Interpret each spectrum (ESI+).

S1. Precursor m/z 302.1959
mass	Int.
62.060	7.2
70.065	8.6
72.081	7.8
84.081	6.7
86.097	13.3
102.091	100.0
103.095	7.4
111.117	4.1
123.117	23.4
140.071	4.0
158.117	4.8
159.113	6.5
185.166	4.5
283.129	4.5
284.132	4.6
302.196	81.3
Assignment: Tentatively CC1(C)CC(OC(=O)CCC(=O)O)CC(C)(C)N1CCO (C15H27NO5, [M+H]+). Confidence 0.61. tR 0.7 min.
Fragment ions: 62.060 = C2H8NO+; 70.065 = C4H8N+; 72.081 = C4H10N+; 84.081 = C5H10N+; 86.097 = C5H12N+; 102.091 = C5H12NO+; 111.117 = C8H15+ (C7H13NO5 lost); 123.117 = C9H15+ (C6H13NO5 lost); 140.071 = C7H10NO2+ (C8H18O3 lost); 158.117 = C8H16NO2+ (C7H12O3 lost); 302.196 = precursor
Possible structures for C15H27NO5 [M+H]+ (probability): 0.61 CC1(C)CC(OC(=O)CCC(=O)O)CC(C)(C)N1CCO; 0.05 CC1(C)CC(O)CC(C)(C)N1CCOC(=O)CCC(=O)O; 0.04 CCON1C(C)(C)CC(OC(=O)CCC(=O)O)CC1(C)C; 0.03 CC(O)N1C(C)(C)CC(OC(=O)CCC(=O)O)CC1(C)C; 0.27 not listed

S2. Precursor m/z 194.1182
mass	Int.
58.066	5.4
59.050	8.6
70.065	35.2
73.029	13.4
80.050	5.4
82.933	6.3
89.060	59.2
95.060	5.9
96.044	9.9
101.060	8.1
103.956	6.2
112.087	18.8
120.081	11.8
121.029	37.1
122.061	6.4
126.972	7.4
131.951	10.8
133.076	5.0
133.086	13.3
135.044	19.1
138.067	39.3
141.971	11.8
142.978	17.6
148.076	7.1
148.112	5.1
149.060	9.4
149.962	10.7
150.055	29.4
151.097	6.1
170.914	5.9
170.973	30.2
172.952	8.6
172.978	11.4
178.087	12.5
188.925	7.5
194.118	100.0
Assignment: Tentative composition C11H16NO2+. Confidence 0.68. tR 0.7 min.
Fragment ions: 58.066 = C3H8N+ (C8H8O2 lost); 59.050 = C3H7O+ (C8H9NO lost); 70.065 = C4H8N+ (C7H8O2 lost); 73.029 = C3H5O2+ (C8H11N lost); 80.050 = C5H6N+ (C6H10O2 lost); 96.044 = C5H6NO+ (C6H10O lost); 101.060 = C5H9O2+ (C6H7N lost); 120.081 = C8H10N+ (C3H6O2 lost); 121.029 = C7H5O2+ (C4H11N lost); 122.061 = C7H8NO+ (C4H8O lost); 135.044 = C8H7O2+ (C3H9N lost); 148.076 = C9H10NO+ (C2H6O lost); 148.112 = C10H14N+ (CH2O2 lost); 149.060 = C9H9O2+ (C2H7N lost); 150.055 = C8H8NO2+ (C3H8 lost); 178.087 = C10H12NO2+ (CH4 lost); 194.118 = precursor

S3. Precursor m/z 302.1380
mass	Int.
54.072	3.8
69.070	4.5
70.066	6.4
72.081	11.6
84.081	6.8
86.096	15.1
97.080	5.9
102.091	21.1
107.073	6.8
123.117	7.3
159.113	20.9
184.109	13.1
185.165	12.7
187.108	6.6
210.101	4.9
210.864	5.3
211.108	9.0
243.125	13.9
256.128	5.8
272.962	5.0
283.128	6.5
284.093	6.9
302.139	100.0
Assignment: Tentative composition C17H20NO4+. A better scan would help confirm this. tR 0.8 min.

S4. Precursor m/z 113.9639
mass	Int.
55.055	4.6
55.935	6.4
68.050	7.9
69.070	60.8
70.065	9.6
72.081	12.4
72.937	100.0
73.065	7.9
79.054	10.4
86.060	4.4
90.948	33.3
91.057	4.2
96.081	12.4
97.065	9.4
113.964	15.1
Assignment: Probably not a sample metabolite as such: iron adduct ion, FeC2H4NO+. A better scan would help confirm this. Confidence 0.95. tR 0.8 min.

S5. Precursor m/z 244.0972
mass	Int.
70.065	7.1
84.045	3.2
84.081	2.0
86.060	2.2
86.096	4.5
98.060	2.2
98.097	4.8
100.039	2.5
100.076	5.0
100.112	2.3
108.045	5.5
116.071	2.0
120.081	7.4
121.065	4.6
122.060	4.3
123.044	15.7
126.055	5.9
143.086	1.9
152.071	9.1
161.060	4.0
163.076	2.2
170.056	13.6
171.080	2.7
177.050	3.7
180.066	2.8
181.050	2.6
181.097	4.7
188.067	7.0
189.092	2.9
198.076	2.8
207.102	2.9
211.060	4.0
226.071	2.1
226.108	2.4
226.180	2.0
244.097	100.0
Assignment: Tentative composition C14H14NO3+. Confidence 0.76. tR 0.8 min.
Fragment ions: 70.065 = C4H8N+ (C10H6O3 lost); 84.045 = C4H6NO+ (C10H8O2 lost); 86.060 = C4H8NO+ (C10H6O2 lost); 98.060 = C5H8NO+ (C9H6O2 lost); 100.039 = C4H6NO2+ (C10H8O lost); 108.045 = C6H6NO+ (C8H8O2 lost); 120.081 = C8H10N+ (C6H4O3 lost); 121.065 = C8H9O+ (C6H5NO2 lost); 122.060 = C7H8NO+ (C7H6O2 lost); 123.044 = C7H7O2+ (C7H7NO lost); 126.055 = C6H8NO2+ (C8H6O lost); 143.086 = C11H11+ (C3H3NO3 lost); 152.071 = C8H10NO2+ (C6H4O lost); 161.060 = C10H9O2+ (C4H5NO lost); 163.076 = C10H11O2+ (C4H3NO lost); 171.080 = C12H11O+ (C2H3NO2 lost); 180.066 = C9H10NO3+ (C5H4 lost); 189.092 = C12H13O2+ (C2HNO lost); 244.097 = precursor

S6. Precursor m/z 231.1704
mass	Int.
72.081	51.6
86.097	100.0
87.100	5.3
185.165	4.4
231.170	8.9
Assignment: Tentatively ValylIsoleucine, CCC(C)C(NC(=O)C(N)C(C)C)C(=O)O or a related isomer (C11H22N2O3, [M+H]+). Likely class: Carboxylic acids and derivatives. Confidence 0.55. tR 0.8 min.
Fragment ions: 72.081 = C4H10N+ (C7H13NO3 lost); 86.097 = C5H12N+ (C6H11NO3 lost); 185.165 = C10H21N2O+ (CH2O2 lost); 231.170 = precursor

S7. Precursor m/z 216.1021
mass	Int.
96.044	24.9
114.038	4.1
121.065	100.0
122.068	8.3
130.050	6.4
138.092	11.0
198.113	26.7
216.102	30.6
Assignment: Tentative composition C13H14NO2+. Confidence 0.88. tR 0.7 min.
Fragment ions: 96.044 = C5H6NO+ (C8H8O lost); 121.065 = C8H9O+ (C5H5NO lost); 216.102 = precursor

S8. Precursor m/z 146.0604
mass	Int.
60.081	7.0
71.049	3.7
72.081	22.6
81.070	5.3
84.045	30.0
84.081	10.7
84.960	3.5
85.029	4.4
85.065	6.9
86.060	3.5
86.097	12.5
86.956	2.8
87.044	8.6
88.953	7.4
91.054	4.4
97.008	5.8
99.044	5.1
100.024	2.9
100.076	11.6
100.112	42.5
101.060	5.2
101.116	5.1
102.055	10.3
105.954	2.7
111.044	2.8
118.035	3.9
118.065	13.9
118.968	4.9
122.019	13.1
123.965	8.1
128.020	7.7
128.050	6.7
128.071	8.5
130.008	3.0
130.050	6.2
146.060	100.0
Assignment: The ion is C9H8NO+. A better scan would help confirm this. tR 0.8 min.

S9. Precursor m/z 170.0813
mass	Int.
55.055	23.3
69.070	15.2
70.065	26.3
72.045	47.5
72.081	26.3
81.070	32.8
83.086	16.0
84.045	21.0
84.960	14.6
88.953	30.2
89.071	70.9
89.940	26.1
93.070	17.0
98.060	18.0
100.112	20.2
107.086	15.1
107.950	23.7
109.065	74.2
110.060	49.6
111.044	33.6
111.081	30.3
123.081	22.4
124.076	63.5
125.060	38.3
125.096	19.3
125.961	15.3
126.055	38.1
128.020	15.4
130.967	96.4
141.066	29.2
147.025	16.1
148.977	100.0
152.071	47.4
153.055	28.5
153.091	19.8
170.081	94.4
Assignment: Tentative composition C8H12NO3+. Confidence 0.64. tR 0.8 min.
Fragment ions: 55.055 = C4H7+ (C4H5NO3 lost); 69.070 = C5H9+ (C3H3NO3 lost); 70.065 = C4H8N+ (C4H4O3 lost); 72.045 = C3H6NO+ (C5H6O2 lost); 72.081 = C4H10N+ (C4H2O3 lost); 81.070 = C6H9+ (C2H3NO3 lost); 83.086 = C6H11+ (C2HNO3 lost); 84.045 = C4H6NO+ (C4H6O2 lost); 93.070 = C7H9+ (CH3NO3 lost); 98.060 = C5H8NO+ (C3H4O2 lost); 109.065 = C7H9O+ (CH3NO2 lost); 110.060 = C6H8NO+ (C2H4O2 lost); 111.044 = C6H7O2+ (C2H5NO lost); 111.081 = C7H11O+ (CHNO2 lost); 124.076 = C7H10NO+ (CH2O2 lost); 125.060 = C7H9O2+ (CH3NO lost); 126.055 = C6H8NO2+ (C2H4O lost); 152.071 = C8H10NO2+ (H2O lost); 153.055 = C8H9O3+ (NH3 lost); 170.081 = precursor

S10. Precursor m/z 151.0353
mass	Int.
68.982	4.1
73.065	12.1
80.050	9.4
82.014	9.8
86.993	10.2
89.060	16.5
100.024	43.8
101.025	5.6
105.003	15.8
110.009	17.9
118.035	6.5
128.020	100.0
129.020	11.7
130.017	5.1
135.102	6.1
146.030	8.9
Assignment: Probably not a sample metabolite as such: magnesium adduct ion, MgC5H7N2O2+. Confidence 0.79. tR 0.8 min.

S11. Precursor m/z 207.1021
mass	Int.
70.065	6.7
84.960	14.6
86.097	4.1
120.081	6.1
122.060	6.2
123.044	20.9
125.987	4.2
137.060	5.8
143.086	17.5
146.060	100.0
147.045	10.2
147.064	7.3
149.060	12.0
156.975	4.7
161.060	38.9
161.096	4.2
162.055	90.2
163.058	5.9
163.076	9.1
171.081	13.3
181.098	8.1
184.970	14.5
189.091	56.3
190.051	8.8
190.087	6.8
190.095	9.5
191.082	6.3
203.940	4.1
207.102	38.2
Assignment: Tentative composition C12H15O3+. tR 0.8 min.

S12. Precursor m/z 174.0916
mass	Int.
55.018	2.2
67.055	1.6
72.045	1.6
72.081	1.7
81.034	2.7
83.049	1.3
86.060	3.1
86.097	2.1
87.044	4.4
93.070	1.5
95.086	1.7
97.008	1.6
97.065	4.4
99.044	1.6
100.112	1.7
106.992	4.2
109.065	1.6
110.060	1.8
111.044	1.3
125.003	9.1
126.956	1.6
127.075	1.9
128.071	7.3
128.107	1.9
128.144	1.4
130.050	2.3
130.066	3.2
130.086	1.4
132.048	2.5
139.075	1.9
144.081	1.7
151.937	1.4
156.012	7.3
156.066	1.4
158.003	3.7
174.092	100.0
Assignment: Tentative composition C11H12NO+. A better scan would help confirm this. tR 0.8 min.

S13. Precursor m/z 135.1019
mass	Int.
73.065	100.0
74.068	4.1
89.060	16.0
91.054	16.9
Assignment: Likely 2-(2-Ethoxyethoxy)ethanol, CCOCCOCCO (C6H14O3, [M+H]+). Likely class: Organooxygen compounds. Confidence 0.80. tR 0.8 min.
Fragment ions: 73.065 = C4H9O+ (*CCOCC); 89.060 = C4H9O2+ (C2H6O lost)
Possible structures for C6H14O3 [M+H]+ (probability): 0.80 2-(2-Ethoxyethoxy)ethanol, CCOCCOCCO; 0.20 not listed

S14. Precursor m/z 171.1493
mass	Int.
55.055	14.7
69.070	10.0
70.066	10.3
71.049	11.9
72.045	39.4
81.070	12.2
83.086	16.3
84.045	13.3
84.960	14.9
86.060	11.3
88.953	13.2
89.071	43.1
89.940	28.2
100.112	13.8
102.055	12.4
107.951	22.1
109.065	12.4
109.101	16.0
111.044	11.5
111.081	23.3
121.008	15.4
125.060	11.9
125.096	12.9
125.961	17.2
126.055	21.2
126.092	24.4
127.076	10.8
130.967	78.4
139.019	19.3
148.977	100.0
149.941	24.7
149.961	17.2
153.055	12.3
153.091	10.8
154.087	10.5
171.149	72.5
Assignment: Tentative composition C9H19N2O+. A better scan would help confirm this. Some main peaks are unassigned, so the spectrum may be mixed. tR 0.8 min.

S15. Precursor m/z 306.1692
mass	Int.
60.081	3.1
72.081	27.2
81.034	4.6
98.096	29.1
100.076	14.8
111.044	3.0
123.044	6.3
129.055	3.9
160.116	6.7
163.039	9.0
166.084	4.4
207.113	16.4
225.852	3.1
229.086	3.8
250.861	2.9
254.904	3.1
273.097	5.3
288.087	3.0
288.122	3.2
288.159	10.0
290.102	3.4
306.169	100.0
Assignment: Tentative composition C17H24NO4+. Confidence 0.87. tR 0.8 min.
Fragment ions: 60.081 = C3H10N+; 72.081 = C4H10N+; 81.034 = C5H5O+; 98.096 = C6H12N+; 100.076 = C5H10NO+; 111.044 = C6H7O2+ (C11H17NO2 lost); 123.044 = C7H7O2+ (C10H17NO2 lost); 129.055 = C6H9O3+ (C11H15NO lost); 163.039 = C9H7O3+ (C8H17NO lost); 229.086 = C14H13O3+ (C3H11NO lost); 306.169 = precursor

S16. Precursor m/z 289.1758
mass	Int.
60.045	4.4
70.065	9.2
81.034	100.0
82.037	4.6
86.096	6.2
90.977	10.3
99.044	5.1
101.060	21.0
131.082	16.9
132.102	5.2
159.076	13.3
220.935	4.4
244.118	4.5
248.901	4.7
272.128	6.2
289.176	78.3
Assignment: The ion is C13H25N2O5+. A better scan would help confirm this. Confidence 0.95. tR 0.8 min.
Fragment ions: 60.045 = C2H6NO+; 70.065 = C4H8N+; 81.034 = C5H5O+; 86.096 = C5H12N+; 99.044 = C5H7O2+ (C8H18N2O3 lost); 101.060 = C5H9O2+ (C8H16N2O3 lost); 131.082 = C5H11N2O2+ (C8H14O3 lost); 132.102 = C6H14NO2+ (C7H11NO3 lost); 159.076 = C6H11N2O3+ (C7H14O2 lost); 244.118 = C11H18NO5+ (C2H7N lost); 289.176 = precursor
